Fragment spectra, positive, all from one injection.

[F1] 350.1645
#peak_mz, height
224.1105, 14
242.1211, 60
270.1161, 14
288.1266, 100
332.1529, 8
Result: Likely formula C15H27NO6S ([M+H]+, ion C15H28NO6S+). Estimated probability 0.72. RT = 6.3 min.
Fragment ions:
332.1529 C15H26NO5S+ loss of H2O
288.1266 C13H22NO4S+ loss of C2H6O2
270.1161 C13H20NO3S+ loss of C2H8O3
242.1211 C12H20NO2S+
224.1105 C12H18NOS+

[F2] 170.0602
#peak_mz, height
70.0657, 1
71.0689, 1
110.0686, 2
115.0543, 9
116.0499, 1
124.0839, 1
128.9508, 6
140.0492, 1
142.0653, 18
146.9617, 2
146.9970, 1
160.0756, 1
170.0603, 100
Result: [M+H-H2O]+ of C11H9NO2; best candidate, uncertain: Indoleacrylic acid, O=C(O)C=Cc1c[nH]c2ccccc12. Estimated probability 0.61. RT = 5.0 min.
Candidates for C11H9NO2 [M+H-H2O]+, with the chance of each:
Indoleacrylic acid, O=C(O)C=Cc1c[nH]c2ccccc12 0.61
3-amino-2-naphthoic acid, Nc1cc2ccccc2cc1C(=O)O 0.11
other 0.28
Fragment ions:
170.0603 C11H8NO+ precursor
142.0653 C10H8N+ loss of CO
140.0492 C10H6N+ loss of CH2O
116.0499 C8H6N+ loss of C3H2O
115.0543 C9H7+ loss of C2HNO

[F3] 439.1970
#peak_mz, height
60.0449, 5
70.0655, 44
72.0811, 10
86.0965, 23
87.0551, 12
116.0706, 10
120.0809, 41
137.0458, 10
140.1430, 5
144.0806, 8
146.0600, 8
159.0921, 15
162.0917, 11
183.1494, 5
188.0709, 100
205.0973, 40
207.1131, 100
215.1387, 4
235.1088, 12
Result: [M+H]+ of C23H26N4O5; a weak lead is NC(CO)C(=O)NC(Cc1ccccc1)C(=O)NC(Cc1c[nH]c2ccccc12)C(=O)O or something close to it. Estimated probability 0.70. RT = 6.1 min.
Candidates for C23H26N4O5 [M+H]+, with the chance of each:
NC(CO)C(=O)NC(Cc1ccccc1)C(=O)NC(Cc1c[nH]c2ccccc12)C(=O)O 0.70
other 0.30
Fragment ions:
235.1088 C12H15N2O3+
215.1387 C10H19N2O3+
207.1131 C11H15N2O2+
205.0973 C11H13N2O2+
188.0709 C11H10NO2+
183.1494 C10H19N2O+
162.0917 C10H12NO+
159.0921 C10H11N2+
146.0600 C9H8NO+
144.0806 C10H10N+
140.1430 C9H18N+
137.0458 C5H5N4O+
120.0809 C8H10N+
116.0706 C5H10NO2+
87.0551 C3H7N2O+
86.0965 C5H12N+
72.0811 C4H10N+
70.0655 C4H8N+
60.0449 C2H6NO+

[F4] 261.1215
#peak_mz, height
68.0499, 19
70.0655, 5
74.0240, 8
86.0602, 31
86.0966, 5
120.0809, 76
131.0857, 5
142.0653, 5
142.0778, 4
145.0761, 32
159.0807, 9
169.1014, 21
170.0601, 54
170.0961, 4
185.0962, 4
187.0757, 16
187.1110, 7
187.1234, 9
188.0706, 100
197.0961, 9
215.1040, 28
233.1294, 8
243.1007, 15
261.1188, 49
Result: Low-mass fragments fit 145.0761 C9H9N2+, 120.0809 C8H10N+, 86.0966 C5H12N+, 86.0602 C4H8NO+, 74.0240 C2H4NO2+, 68.0499 C4H6N+. No formula scored well. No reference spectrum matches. RT = 5.1 min

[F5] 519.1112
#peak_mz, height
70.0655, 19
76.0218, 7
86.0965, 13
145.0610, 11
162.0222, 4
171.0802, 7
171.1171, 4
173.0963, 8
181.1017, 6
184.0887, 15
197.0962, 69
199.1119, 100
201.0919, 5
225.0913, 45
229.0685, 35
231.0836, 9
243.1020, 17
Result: Low-mass fragments fit 145.0610 C5H9N2O3+, 86.0965 C5H12N+, 70.0655 C4H8N+. Candidate ion formulas, none certain: C20H27N2O10S2+ (97% of fragment height). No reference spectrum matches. RT = 6.1 min

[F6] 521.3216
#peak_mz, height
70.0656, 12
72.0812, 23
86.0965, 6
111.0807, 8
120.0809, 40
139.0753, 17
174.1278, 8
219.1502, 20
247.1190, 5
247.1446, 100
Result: Low-mass fragments fit 174.1278 C12H16N+, 120.0809 C8H10N+, 111.0807 C7H11O+, 86.0965 C5H12N+, 72.0812 C4H10N+, 70.0656 C4H8N+. Candidate ion formulas, none certain: C28H45N2O7+ (91% of fragment height). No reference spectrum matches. RT = 7.0 min

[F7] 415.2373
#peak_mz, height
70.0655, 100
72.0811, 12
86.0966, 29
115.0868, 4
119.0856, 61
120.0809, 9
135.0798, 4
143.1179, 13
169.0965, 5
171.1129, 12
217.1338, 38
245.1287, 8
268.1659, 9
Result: Low-mass fragments fit 171.1129 C8H15N2O2+, 143.1179 C7H15N2O+, 120.0809 C8H10N+, 119.0856 C9H11+, 86.0966 C5H12N+, 72.0811 C4H10N+, 70.0655 C4H8N+. Candidate ion formulas, none certain: C19H35N4O4S+ (90% of fragment height). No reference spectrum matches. RT = 6.1 min

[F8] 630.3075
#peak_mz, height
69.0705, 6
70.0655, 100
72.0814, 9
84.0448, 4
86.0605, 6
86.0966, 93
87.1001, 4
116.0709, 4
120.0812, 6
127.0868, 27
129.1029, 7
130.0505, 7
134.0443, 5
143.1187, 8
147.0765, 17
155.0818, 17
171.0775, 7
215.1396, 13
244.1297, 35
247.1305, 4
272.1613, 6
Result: Low-mass fragments fit 155.0818 C7H11N2O2+, 147.0765 C5H11N2O3+, 130.0505 C5H8NO3+, 129.1029 C6H13N2O+, 127.0868 C6H11N2O+, 120.0812 C8H10N+, 86.0966 C5H12N+, 86.0605 C4H8NO+, 72.0814 C4H10N+, 70.0655 C4H8N+, 69.0705 C5H9+. No formula scored well. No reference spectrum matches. RT = 4.6 min

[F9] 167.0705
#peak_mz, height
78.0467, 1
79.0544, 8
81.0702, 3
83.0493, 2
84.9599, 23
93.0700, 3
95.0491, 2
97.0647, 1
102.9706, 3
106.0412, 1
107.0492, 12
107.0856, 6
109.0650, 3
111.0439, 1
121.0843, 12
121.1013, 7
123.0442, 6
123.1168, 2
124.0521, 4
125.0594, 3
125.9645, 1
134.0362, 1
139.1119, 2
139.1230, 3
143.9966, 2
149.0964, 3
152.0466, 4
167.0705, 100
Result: Composition C9H11O3+; not identified further. RT = 5.8 min

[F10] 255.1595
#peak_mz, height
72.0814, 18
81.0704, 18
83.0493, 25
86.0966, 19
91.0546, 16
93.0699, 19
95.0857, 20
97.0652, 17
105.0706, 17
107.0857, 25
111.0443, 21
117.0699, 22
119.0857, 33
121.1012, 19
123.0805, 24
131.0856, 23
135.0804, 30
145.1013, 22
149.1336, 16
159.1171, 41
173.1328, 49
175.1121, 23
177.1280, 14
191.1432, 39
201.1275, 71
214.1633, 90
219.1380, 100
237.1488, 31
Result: Losses from the precursor: H2O to 237.1488, 2 H2O to 219.1380, 3 H2O to 201.1275, CH2O2 + H2O to 191.1432. Low-mass fragments fit 135.0804 C9H11O+, 123.0805 C8H11O+, 121.1012 C9H13+, 119.0857 C9H11+, 111.0443 C6H7O2+, 107.0857 C8H11+, 105.0706 C8H9+, 97.0652 C6H9O+, 95.0857 C7H11+, 93.0699 C7H9+, 91.0546 C7H7+, 86.0966 C5H12N+, 83.0493 C5H7O+, 81.0704 C6H9+, 72.0814 C4H10N+. No formula scored well. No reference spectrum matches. RT = 6.4 min

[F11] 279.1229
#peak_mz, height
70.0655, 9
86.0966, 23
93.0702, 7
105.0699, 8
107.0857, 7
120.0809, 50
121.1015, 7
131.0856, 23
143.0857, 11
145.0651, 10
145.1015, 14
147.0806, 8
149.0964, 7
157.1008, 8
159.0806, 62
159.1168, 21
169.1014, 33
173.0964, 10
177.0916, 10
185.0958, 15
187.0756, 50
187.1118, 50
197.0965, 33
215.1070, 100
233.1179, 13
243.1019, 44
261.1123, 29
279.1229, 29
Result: Losses from the precursor: H2O to 261.1123, 2 H2O to 243.1019, CH2O2 to 233.1179, CH2O2 + H2O to 215.1070. Low-mass fragments fit 169.1014 C13H13+, 159.1168 C12H15+, 157.1008 C12H13+, 149.0964 C10H13O+, 145.1015 C11H13+, 143.0857 C11H11+, 131.0856 C10H11+, 121.1015 C9H13+, 120.0809 C8H10N+, 107.0857 C8H11+, 105.0699 C8H9+, 93.0702 C7H9+, 86.0966 C5H12N+, 70.0655 C4H8N+. No formula scored well. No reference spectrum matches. RT = 5.4 min

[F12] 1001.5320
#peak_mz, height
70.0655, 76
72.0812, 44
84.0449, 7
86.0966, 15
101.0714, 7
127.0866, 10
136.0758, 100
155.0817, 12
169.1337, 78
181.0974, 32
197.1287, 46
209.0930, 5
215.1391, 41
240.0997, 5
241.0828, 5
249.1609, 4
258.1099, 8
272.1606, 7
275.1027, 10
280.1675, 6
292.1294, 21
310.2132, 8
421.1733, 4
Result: Likely CC(C)CC(NC(=O)C(NC(=O)C1CCCN1C(=O)C(CCC(=O)O)NC(=O)C(CCC(N)=O)NC(=O)C(N)Cc1ccc(O)cc1)C(C)C)C(=O)NCC(=O)N1CCCC1C(=O)NC(C(=O)O)C(C)C or a close isomer (C47H72N10O14, [M+H]+). Likely class: Carboxylic acids and derivatives. Estimated probability 0.74. RT = 6.0 min.
Candidates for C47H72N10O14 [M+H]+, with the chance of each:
CC(C)CC(NC(=O)C(NC(=O)C1CCCN1C(=O)C(CCC(=O)O)NC(=O)C(CCC(N)=O)NC(=O)C(N)Cc1ccc(O)cc1)C(C)C)C(=O)NCC(=O)N1CCCC1C(=O)NC(C(=O)O)C(C)C 0.74
other 0.26
Fragment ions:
310.2132 C16H28N3O3+
292.1294 C14H18N3O4+
275.1027 C14H15N2O4+
272.1606 C12H22N3O4+
258.1099 C11H12N7O+
249.1609 C14H21N2O2+
240.0997 C11H10N7+
215.1391 C10H19N2O3+
209.0930 C10H13N2O3+
197.1287 C10H17N2O2+
181.0974 C9H13N2O2+
169.1337 C9H17N2O+
155.0817 C7H11N2O2+
136.0758 C8H10NO+
127.0866 C6H11N2O+
101.0714 C4H9N2O+
86.0966 C5H12N+
84.0449 C4H6NO+
72.0812 C4H10N+
70.0655 C4H8N+

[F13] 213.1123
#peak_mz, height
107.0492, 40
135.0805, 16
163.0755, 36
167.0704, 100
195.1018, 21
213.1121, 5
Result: [M+H]+ of C11H16O4; best candidate, uncertain: 4-(3-hydroxypropyl)-2,6-dimethoxyphenol, COc1cc(CCCO)cc(OC)c1O. Likely class: Phenols. Estimated probability 0.68. RT = 5.8 min.
Candidates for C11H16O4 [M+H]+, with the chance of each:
4-(3-hydroxypropyl)-2,6-dimethoxyphenol, COc1cc(CCCO)cc(OC)c1O 0.68
other 0.32
Fragment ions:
213.1121 C11H17O4+ precursor
195.1018 C11H15O3+ loss of H2O
167.0704 C9H11O3+ loss of C2H6O
163.0755 C10H11O2+ loss of CH6O2
135.0805 C9H11O+ loss of C2H6O3
107.0492 C7H7O+

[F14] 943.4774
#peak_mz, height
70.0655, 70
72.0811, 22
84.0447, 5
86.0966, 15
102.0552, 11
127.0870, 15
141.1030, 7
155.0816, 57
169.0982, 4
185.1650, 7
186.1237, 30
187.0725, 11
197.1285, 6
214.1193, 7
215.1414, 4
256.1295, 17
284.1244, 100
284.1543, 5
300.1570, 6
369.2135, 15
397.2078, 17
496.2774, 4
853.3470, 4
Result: Likely formula C40H66N10O16 ([M+H]+, ion C40H67N10O16+). Estimated probability 0.73. RT = 4.9 min.
Fragment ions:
300.1570 C14H18N7O+
284.1244 C12H18N3O5+
256.1295 C11H18N3O4+
214.1193 C9H16N3O3+
197.1285 C10H17N2O2+
186.1237 C8H16N3O2+
185.1650 C10H21N2O+
169.0982 C8H13N2O2+
155.0816 C7H11N2O2+
141.1030 C7H13N2O+
127.0870 C6H11N2O+
102.0552 C4H8NO2+
86.0966 C5H12N+
84.0447 C4H6NO+
72.0811 C4H10N+
70.0655 C4H8N+

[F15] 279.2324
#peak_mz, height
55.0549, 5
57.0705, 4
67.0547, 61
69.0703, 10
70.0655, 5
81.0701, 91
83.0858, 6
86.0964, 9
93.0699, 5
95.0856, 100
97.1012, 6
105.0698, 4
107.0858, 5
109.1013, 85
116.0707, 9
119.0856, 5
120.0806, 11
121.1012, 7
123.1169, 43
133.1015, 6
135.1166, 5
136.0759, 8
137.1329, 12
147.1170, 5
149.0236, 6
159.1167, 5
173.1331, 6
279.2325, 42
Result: Candidate ion formulas, none certain: C18H31O2+ (77% of fragment height). Under C18H31O2+: peaks explained: 147.1170 C11H15+, 137.1329 C10H17+, 135.1166 C10H15+, 133.1015 C10H13+, 123.1169 C9H15+, 121.1012 C9H13+, 119.0856 C9H11+, 109.1013 C8H13+, 107.0858 C8H11+, 105.0698 C8H9+, 97.1012 C7H13+, 95.0856 C7H11+, 93.0699 C7H9+, 83.0858 C6H11+, 81.0701 C6H9+, 69.0703 C5H9+, 67.0547 C5H7+, 57.0705 C4H9+, 55.0549 C4H7+. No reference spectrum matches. RT = 7.2 min

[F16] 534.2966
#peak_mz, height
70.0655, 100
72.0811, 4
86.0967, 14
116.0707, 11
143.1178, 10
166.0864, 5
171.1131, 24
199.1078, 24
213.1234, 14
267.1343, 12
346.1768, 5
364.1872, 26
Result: Low-mass fragments fit 171.1131 C8H15N2O2+, 143.1178 C7H15N2O+, 116.0707 C5H10NO2+, 86.0967 C5H12N+, 70.0655 C4H8N+. Candidate ion formulas, none certain: C31H40N3O5+ (97% of fragment height). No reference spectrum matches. RT = 5.8 min

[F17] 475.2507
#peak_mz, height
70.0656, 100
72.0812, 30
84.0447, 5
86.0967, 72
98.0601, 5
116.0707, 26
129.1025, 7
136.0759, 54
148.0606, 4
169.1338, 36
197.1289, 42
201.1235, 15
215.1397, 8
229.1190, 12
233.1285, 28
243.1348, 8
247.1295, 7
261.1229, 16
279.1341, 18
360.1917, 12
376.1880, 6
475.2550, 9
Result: Low-mass fragments fit 169.1338 C9H17N2O+, 136.0759 C8H10NO+, 129.1025 C6H13N2O+, 116.0707 C5H10NO2+, 98.0601 C5H8NO+, 86.0967 C5H12N+, 72.0812 C4H10N+, 70.0656 C4H8N+. No formula scored well. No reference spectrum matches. RT = 4.6 min

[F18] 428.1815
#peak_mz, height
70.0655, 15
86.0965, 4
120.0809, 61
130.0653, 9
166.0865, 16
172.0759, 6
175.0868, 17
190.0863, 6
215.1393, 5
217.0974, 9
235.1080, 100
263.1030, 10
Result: Likely Asp-Phe-Phe, NC(CC(=O)O)C(=O)NC(Cc1ccccc1)C(=O)NC(Cc1ccccc1)C(=O)O or a close isomer (C22H25N3O6, [M+H]+). Estimated probability 0.74. RT = 6.2 min.
Candidates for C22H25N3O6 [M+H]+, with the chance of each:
Asp-Phe-Phe, NC(CC(=O)O)C(=O)NC(Cc1ccccc1)C(=O)NC(Cc1ccccc1)C(=O)O 0.74
other 0.26
Fragment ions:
263.1030 C13H15N2O4+
235.1080 C12H15N2O3+
217.0974 C12H13N2O2+
215.1393 C10H19N2O3+
190.0863 C11H12NO2+
175.0868 C10H11N2O+
172.0759 C11H10NO+
166.0865 C9H12NO2+
130.0653 C9H8N+
120.0809 C8H10N+
86.0965 C5H12N+
70.0655 C4H8N+

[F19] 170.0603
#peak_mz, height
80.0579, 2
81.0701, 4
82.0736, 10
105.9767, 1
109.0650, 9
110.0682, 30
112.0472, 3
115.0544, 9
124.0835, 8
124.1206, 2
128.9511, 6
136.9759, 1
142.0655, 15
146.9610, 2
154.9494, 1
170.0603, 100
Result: Tentative composition C11H8NO+. RT = 5.5 min

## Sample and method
Organism or sample type: Bacteroides thetaiotaomicron
MS platform: Q Exactive
Study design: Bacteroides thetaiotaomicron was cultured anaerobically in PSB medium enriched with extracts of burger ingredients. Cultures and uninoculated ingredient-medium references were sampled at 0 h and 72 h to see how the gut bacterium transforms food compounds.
Treatment: Lettuce extract
Medium: PSB
Method: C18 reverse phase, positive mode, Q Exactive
Extract: C18 SPE, methanol-water (1:1)
Time: 72 h
Strain: VPI-5482
Data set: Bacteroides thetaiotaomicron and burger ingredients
